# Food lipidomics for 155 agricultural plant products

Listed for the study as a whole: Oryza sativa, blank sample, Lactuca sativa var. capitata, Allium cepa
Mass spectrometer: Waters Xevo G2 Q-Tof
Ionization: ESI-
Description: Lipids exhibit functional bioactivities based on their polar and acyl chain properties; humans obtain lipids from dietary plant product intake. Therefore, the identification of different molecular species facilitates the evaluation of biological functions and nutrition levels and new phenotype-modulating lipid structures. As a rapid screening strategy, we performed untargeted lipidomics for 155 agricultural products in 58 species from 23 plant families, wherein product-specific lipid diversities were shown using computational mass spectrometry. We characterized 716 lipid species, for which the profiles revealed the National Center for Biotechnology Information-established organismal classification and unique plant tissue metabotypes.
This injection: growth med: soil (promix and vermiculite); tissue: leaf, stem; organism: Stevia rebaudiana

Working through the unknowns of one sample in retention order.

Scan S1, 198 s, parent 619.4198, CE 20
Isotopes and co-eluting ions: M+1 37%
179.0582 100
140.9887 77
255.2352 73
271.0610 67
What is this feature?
Tentative composition C36H59O8-. A better scan would help confirm this. (p = 0.73).
Assigned peaks: 271.0610 C15H11O5-; 255.2352 C16H31O2-; 179.0582 C6H11O6-

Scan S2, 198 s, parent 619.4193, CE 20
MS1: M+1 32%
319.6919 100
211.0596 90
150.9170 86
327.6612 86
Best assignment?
Tentative composition C36H59O8-. A better scan would help confirm this. Much of the strong signal is not assigned to this ion.

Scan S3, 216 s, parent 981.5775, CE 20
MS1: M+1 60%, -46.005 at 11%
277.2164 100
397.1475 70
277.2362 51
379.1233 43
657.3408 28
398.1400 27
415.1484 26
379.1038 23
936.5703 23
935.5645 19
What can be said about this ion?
Tentative composition C52H86O15P-. (p = 0.76).
Assigned peaks: 935.5645 C51H84O13P- loss of CH2O2; 657.3408 C33H54O11P-; 277.2164 C18H29O2-

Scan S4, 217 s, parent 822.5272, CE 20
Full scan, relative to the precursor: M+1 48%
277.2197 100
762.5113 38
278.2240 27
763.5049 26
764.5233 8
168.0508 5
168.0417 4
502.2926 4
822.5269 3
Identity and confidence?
Tentatively the lipid PC 36:6 (C44H76NO8P, [M+HCOO]-). (p = 0.61).
Assigned peaks: 822.5269 precursor; 764.5233 C43H75NO8P- loss of C2H2O2; 762.5113 C43H73NO8P- loss of C2H4O2; 277.2197 C18H29O2-; 168.0508 C4H10NO6-

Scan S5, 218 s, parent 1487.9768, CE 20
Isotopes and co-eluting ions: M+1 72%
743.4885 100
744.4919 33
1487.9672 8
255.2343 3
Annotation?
Composition C80H145O20P2-; not identified further. This ion alone may not settle the call. Much of the strong signal is not assigned to this ion.

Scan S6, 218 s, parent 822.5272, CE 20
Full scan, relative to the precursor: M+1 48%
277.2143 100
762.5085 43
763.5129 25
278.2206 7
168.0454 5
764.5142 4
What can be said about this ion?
Composition C45H77NO10P-; not identified further. Much of the strong signal is not assigned to this ion.

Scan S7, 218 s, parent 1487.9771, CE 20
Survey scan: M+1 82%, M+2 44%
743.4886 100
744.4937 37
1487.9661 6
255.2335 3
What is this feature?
Composition C80H145O20P2-; not identified further. This ion alone may not settle the call. Much of the strong signal is not assigned to this ion.

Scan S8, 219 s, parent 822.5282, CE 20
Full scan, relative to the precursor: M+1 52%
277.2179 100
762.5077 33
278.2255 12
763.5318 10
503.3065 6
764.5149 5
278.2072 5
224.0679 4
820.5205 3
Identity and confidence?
Tentatively the lipid PC 36:6 (C44H76NO8P, [M+HCOO]-). (p = 0.59).
Assigned peaks: 762.5077 C43H73NO8P- loss of C2H4O2; 503.3065 C29H43O7-; 277.2179 C18H29O2-

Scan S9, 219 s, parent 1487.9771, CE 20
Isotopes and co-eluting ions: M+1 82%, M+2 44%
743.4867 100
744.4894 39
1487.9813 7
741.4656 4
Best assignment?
Composition C80H145O20P2-; not identified further. This ion alone may not settle the call. Much of the strong signal is not assigned to this ion.

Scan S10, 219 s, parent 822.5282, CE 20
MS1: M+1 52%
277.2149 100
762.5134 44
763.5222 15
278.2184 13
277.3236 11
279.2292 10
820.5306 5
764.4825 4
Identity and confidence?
Composition C45H77NO10P-; not identified further.

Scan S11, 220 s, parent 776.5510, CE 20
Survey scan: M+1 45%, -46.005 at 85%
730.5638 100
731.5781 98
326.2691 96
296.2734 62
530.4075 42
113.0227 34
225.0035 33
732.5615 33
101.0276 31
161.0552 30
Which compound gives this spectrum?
Tentative composition C41H78NO12-. A better scan would help confirm this.

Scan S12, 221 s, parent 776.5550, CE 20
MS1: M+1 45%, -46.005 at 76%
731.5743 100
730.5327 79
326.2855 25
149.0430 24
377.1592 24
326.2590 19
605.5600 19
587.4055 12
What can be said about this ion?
Tentative composition C41H78NO12-. A better scan would help confirm this. Much of the strong signal is not assigned to this ion.

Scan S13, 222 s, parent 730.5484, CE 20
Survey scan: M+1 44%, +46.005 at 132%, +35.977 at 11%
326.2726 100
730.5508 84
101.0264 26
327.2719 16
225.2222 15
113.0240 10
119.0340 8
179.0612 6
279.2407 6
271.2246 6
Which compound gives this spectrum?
Tentatively the lipid HexCer 34:1;O4 (C40H77NO10, [M-H]-). (p = 0.50).
Assigned peaks: 730.5508 precursor; 327.2719 C23H35O-; 326.2726 C19H36NO3-; 225.2222 C15H29O-; 119.0340 C4H7O4-; 113.0240 C5H5O3-

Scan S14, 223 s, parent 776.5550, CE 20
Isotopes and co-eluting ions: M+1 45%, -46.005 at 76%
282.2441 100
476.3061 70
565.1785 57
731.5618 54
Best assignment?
Composition C41H78NO12-; not identified further. A better scan would help confirm this. (p = 0.98).
Assigned peaks: 282.2441 C17H32NO2-

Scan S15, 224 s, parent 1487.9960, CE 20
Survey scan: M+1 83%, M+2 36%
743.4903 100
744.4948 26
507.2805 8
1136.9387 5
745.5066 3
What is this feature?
Tentative composition C80H145O20P2-. This ion alone may not settle the call. Much of the strong signal is not assigned to this ion.

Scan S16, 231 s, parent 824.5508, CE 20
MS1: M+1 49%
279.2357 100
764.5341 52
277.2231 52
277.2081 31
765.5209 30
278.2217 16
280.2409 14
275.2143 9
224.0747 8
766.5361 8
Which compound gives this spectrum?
Ion C45H79NO10P-, likely [M+HCOO]- of C44H78NO8P; structure open.

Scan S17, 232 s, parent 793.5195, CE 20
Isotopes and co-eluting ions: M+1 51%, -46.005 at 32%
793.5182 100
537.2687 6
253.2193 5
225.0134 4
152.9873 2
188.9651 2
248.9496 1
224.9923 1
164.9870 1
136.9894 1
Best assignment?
Tentative composition C41H77O12S-.

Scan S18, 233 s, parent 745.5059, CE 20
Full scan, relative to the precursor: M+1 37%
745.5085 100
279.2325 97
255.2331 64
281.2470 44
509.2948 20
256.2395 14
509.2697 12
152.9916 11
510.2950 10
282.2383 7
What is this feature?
Ion C40H74O10P-, likely [M-H]- of C40H75O10P; structure open. (p = 0.90).
Assigned peaks: 745.5085 precursor; 281.2470 C18H33O2-; 279.2325 C18H31O2-; 255.2331 C16H31O2-

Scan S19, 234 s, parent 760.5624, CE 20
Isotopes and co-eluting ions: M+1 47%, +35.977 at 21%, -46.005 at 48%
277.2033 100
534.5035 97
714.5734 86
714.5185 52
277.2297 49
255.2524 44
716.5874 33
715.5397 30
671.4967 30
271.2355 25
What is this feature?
Composition C41H78NO11-; not identified further. A better scan would help confirm this. (p = 0.95).
Assigned peaks: 715.5397 C40H75O10- loss of CH3NO; 714.5185 C39H72NO10- loss of C2H6O; 671.4967 C41H67O7- loss of H11NO4; 534.5035 C38H64N-; 277.2033 C14H29O5-

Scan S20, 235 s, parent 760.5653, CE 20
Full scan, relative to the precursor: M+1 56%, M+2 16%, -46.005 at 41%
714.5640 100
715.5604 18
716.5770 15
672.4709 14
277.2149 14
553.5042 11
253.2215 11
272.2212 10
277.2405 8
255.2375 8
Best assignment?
Composition C41H78NO11-; not identified further. A better scan would help confirm this.

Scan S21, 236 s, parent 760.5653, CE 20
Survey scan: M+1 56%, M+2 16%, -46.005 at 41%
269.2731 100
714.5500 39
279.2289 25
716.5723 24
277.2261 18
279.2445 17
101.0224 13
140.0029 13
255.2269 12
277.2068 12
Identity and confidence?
Composition C41H78NO11-; not identified further. A better scan would help confirm this. (p = 0.96).
Assigned peaks: 716.5723 C40H78NO9- loss of CO2; 714.5500 C40H76NO9- loss of CH2O2

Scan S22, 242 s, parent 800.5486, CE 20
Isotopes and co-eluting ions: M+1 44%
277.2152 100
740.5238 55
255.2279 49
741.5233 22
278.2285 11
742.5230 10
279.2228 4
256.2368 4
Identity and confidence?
Composition C43H79NO10P-; not identified further. A better scan would help confirm this.

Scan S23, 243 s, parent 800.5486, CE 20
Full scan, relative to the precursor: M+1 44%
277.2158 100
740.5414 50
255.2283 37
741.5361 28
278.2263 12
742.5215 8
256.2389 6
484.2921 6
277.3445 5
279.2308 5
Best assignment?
Ion C43H79NO10P-, likely [M+HCOO]- of C42H78NO8P; structure open. A better scan would help confirm this. (p = 0.92).
Assigned peaks: 277.2158 C18H29O2-

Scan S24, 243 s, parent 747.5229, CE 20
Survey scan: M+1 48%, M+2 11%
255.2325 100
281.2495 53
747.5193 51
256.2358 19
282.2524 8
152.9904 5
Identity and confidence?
Tentative composition C40H76O10P-.
Assigned peaks: 747.5193 precursor; 281.2495 C18H33O2-; 255.2325 C16H31O2-

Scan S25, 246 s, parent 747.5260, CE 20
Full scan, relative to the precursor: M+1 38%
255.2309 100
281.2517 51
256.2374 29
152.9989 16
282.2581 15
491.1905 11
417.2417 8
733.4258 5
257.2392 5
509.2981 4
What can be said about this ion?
Composition C40H76O10P-; not identified further. A better scan would help confirm this.

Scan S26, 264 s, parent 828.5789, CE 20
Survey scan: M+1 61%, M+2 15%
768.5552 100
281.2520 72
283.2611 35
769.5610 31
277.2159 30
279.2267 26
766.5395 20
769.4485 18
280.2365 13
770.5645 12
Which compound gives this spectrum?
Tentatively the lipid PC 36:3 (C44H82NO8P, [M+HCOO]-). (p = 0.52).
Assigned peaks: 768.5552 C43H79NO8P- loss of C2H4O2; 766.5395 C43H77NO8P- loss of C2H6O2; 277.2159 C18H29O2-

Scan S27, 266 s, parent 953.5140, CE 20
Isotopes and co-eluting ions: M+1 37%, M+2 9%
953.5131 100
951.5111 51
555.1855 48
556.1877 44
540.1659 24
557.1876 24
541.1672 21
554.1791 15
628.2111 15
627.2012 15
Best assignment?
No annotation.

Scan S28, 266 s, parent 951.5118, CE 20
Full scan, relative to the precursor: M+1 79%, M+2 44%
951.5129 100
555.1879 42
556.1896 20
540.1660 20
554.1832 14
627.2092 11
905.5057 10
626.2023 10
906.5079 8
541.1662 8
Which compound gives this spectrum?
Mass differences fit CH2O2 to 905.5057.

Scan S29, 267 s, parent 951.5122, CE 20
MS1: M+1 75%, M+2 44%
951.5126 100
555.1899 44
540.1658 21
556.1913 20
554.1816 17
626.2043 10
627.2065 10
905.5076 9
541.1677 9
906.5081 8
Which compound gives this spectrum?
Mass differences fit CH2O2 to 905.5076.

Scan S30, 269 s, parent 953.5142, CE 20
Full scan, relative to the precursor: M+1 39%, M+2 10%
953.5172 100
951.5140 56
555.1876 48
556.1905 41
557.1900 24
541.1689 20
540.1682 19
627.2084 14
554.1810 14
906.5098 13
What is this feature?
Unknown.
